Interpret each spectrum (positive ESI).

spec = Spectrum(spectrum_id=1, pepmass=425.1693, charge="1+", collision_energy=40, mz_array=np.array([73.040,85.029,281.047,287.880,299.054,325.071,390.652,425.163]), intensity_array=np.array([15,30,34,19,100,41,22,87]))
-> By mass alone: 85.029 C4H5O2+, 73.040 C2H5N2O+. RT = 257 s

spec = Spectrum(spectrum_id=2, pepmass=166.0862, collision_energy=40, mz_array=np.array([79.999,103.054,107.049,119.019,120.020,120.081,123.068,124.087,138.030,143.037,151.063,161.047,166.086]), intensity_array=np.array([4,7,5,7,17,100,12,6,5,17,11,5,50]), ion=["","C8H7+ (CH5NO2 lost)","C7H7O+ (C2H5NO lost)","","C7H4O2+•","C8H10N+ (CH2O2 lost)","C7H9NO+•","","","","C8H9NO2+•","","precursor"])
-> C9H12NO2+; most likely C9H11NO2 as [M+H]+. No structure assigned. The spectrum may be mixed. RT = 262 s.
Ranked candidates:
- Cinnamic acid, O=C(O)C=Cc1ccccc1 as [M+NH4]+ 0.15
- Phenylalanine, NC(Cc1ccccc1)C(=O)O as [M+H]+ 0.10
- not listed 0.75

spec = Spectrum(spectrum_id=3, pepmass=387.2134, charge="1+", collision_energy=40, mz_array=np.array([55.055,57.070,73.065,83.086,89.060,98.984,101.096,105.070,125.000,145.123]), intensity_array=np.array([7,25,7,4,100,7,9,5,2,4]), ion=["C4H7+","C4H9+","C4H9O+","","C4H9O2+","H4O4P+","C6H13O+","C8H9+","","C8H17O2+"])
-> Tentatively bis[2-(2-butoxyethoxy)ethyl] hydrogen phosphate, CCCCOCCOCCOP(=O)(O)OCCOCCOCCCC (C16H35O8P, [M+H]+). Likely class: Organic phosphoric acids and derivatives. RT = 266 s.
Ranked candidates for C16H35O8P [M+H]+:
- bis[2-(2-butoxyethoxy)ethyl] hydrogen phosphate, CCCCOCCOCCOP(=O)(O)OCCOCCOCCCC 0.69
- not listed 0.31

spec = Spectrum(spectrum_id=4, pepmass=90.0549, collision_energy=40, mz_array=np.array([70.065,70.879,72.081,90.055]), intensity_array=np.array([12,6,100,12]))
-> Ion formula probably C3H8NO2+. Some main peaks are unassigned, so the spectrum may be mixed. RT = 270 s

spec = Spectrum(spectrum_id=5, pepmass=116.0705, charge="1+", collision_energy=40, mz_array=np.array([58.065,70.065,116.071]), intensity_array=np.array([3,100,28]), ion=["","C4H8N+ (CH2O2 lost)","precursor"])
-> C5H10NO2+; most likely C5H9NO2 as [M+H]+. No structure assigned. Likely class: Carboxylic acids and derivatives. RT = 272 s.
Ranked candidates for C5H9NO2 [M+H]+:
- Proline, O=C(O)C1CCCN1 0.34
- not listed 0.66

spec = Spectrum(spectrum_id=6, pepmass=166.0861, collision_energy=40, mz_array=np.array([120.020,120.081,123.068,124.087,125.072,138.031,142.034,143.037,151.063,161.047,166.086]), intensity_array=np.array([11,100,9,15,5,5,6,8,13,6,40]), ion=["C7H4O2+•","C8H10N+ (CH2O2 lost)","","","","","","","C8H9NO2+•","","precursor"])
-> Tentatively Phenylalanine, NC(Cc1ccccc1)C(=O)O (C9H11NO2, [M+H]+). RT = 273 s.
Ranked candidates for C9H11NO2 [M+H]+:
- Phenylalanine, NC(Cc1ccccc1)C(=O)O 0.69
- not listed 0.31

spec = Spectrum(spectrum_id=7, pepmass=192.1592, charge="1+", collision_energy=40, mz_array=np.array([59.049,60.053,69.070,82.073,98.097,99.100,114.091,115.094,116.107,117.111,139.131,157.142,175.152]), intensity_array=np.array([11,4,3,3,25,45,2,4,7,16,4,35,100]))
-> Ion formula C9H22NO3+; adduct and structure open. Some main peaks are unassigned, so the spectrum may be mixed. RT = 273 s

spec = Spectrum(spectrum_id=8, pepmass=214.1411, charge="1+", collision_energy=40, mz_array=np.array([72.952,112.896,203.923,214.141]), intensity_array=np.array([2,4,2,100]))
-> Ion formula C9H21NNaO3+; adduct and structure open. This ion alone may not settle the call. RT = 277 s

spec = Spectrum(spectrum_id=9, pepmass=387.2134, charge="1+", collision_energy=40, mz_array=np.array([55.055,57.070,73.065,83.086,89.060,98.984,101.096,105.070,125.000,145.122]), intensity_array=np.array([7,26,7,4,100,6,9,9,3,5]), ion=["C4H7+","C4H9+","C4H9O+","","C4H9O2+","H4O4P+","C6H13O+","C8H9+","","C8H17O2+"])
-> Tentatively bis[2-(2-butoxyethoxy)ethyl] hydrogen phosphate, CCCCOCCOCCOP(=O)(O)OCCOCCOCCCC (C16H35O8P, [M+H]+). RT = 278 s.
Ranked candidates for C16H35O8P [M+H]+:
- bis[2-(2-butoxyethoxy)ethyl] hydrogen phosphate, CCCCOCCOCCOP(=O)(O)OCCOCCOCCCC 0.69
- not listed 0.31

spec = Spectrum(spectrum_id=10, pepmass=114.0661, charge="1+", collision_energy=40, mz_array=np.array([52.051,68.049,69.070,82.065,86.071,114.066]), intensity_array=np.array([1,1,1,1,16,100]), ion=["","","","","C3H8N3+ (CO lost)","precursor"])
-> C4H8N3O+; most likely C4H7N3O as [M+H]+. No structure assigned. RT = 281 s.
Ranked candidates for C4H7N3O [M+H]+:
- Creatinine, CN1CC(=O)NC1=N 0.11
- not listed 0.89

spec = Spectrum(spectrum_id=11, pepmass=116.0705, charge="1+", collision_energy=40, mz_array=np.array([58.066,70.065,116.071]), intensity_array=np.array([3,100,27]), ion=["","C4H8N+ (CH2O2 lost)","precursor"])
-> Tentatively Proline, O=C(O)C1CCCN1 (C5H9NO2, [M+H]+). RT = 283 s.
Ranked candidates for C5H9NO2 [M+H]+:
- Proline, O=C(O)C1CCCN1 0.59
- not listed 0.41

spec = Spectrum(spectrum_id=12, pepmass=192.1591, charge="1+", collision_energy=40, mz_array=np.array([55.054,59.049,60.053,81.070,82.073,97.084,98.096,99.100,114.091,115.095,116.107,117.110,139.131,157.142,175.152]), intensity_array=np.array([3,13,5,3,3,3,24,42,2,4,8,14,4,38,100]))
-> Ion formula C9H22NO3+; adduct and structure open. Some main peaks are unassigned, so the spectrum may be mixed. RT = 288 s

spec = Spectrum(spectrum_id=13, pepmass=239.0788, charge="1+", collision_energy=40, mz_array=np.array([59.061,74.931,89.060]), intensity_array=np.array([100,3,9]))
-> By mass alone: 89.060 C4H9O2+, 59.061 C2H7N2+. Ranked ion formulas (unconfirmed): C7H16N2O5P+ (score 0.28, explains 77%). RT = 291 s

spec = Spectrum(spectrum_id=14, pepmass=116.0705, charge="1+", collision_energy=40, mz_array=np.array([58.066,70.065,116.071]), intensity_array=np.array([4,100,29]), ion=["","C4H8N+ (CH2O2 lost)","precursor"])
-> Tentatively Proline, O=C(O)C1CCCN1 (C5H9NO2, [M+H]+). RT = 295 s.
Ranked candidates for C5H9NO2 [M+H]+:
- Proline, O=C(O)C1CCCN1 0.59
- not listed 0.41

spec = Spectrum(spectrum_id=15, pepmass=166.0861, collision_energy=40, mz_array=np.array([120.081,124.087,158.175,166.086]), intensity_array=np.array([100,34,7,26]), ion=["C8H10N+ (CH2O2 lost)","","","precursor"])
-> C9H12NO2+; most likely C9H11NO2 as [M+H]+. No structure assigned. RT = 296 s.
Ranked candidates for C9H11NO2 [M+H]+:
- Phenylalanine, NC(Cc1ccccc1)C(=O)O 0.10
- not listed 0.90

spec = Spectrum(spectrum_id=16, pepmass=123.0551, charge="1+", collision_energy=40, mz_array=np.array([79.018,80.049,96.044,106.029,123.055]), intensity_array=np.array([1,12,3,1,100]), ion=["C5H3O+ (CH4N2 lost)","C5H6N+ (HNCO lost)","C5H6NO+ (HCN lost)","C6H4NO+ (NH3 lost)","precursor"])
-> [M+H]+ of C6H6N2O, probably Nicotinamide, NC(=O)c1cccnc1. Likely class: Pyridines and derivatives. RT = 299 s.
Ranked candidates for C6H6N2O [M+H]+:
- Nicotinamide, NC(=O)c1cccnc1 0.87
- not listed 0.13

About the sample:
Species: Mus musculus
MS platform: Thermo Q Exactive Orbitrap
Treatment: vehicle (saline, oral gavage)
Time: 2 hours after treatment
Material: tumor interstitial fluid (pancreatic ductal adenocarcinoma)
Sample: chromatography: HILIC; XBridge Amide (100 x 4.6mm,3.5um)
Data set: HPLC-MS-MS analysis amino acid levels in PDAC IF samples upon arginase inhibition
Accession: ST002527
